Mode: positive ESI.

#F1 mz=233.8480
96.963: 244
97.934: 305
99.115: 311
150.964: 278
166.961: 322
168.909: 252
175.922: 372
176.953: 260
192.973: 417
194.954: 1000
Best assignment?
Reads as inorganic or metal-containing ion. (p = 0.65). tR 0.7 min.

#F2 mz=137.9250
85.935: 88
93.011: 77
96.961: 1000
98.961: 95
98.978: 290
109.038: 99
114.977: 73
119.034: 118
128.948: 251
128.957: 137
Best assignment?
Reads as inorganic or metal-containing ion. (p = 0.80). tR 0.7 min.

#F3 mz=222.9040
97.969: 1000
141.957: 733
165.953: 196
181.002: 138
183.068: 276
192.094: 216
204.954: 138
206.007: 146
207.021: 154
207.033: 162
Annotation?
Reads as inorganic or metal-containing ion. (p = 0.65). tR 0.7 min.

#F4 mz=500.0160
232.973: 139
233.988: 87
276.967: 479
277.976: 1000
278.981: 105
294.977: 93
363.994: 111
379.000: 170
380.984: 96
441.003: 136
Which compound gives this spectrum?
Reads as inorganic or metal-containing ion. (p = 0.80). tR 0.8 min.

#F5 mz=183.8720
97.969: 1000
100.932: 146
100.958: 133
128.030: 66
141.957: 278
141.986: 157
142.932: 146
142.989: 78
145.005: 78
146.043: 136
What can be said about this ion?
Reads as inorganic or metal-containing ion. This scan alone may not settle the call. (p = 0.75). tR 1.0 min.

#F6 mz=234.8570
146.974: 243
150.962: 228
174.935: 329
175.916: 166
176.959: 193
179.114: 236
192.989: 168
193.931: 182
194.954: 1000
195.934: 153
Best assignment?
Reads as inorganic or metal-containing ion. (p = 0.65). tR 1.0 min.

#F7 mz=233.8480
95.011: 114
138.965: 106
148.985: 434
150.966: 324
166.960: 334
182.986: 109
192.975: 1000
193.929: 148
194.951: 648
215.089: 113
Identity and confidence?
Reads as inorganic or metal-containing ion. (p = 0.80). tR 1.2 min.

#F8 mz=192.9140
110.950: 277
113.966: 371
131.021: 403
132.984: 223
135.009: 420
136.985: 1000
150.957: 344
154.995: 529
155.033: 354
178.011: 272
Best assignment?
Not annotated. tR 1.2 min.

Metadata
Organism: Lecanicillium psalliotae
Instrument: Xevo TQ MS
Strain: H35
Medium: brown rice
Title: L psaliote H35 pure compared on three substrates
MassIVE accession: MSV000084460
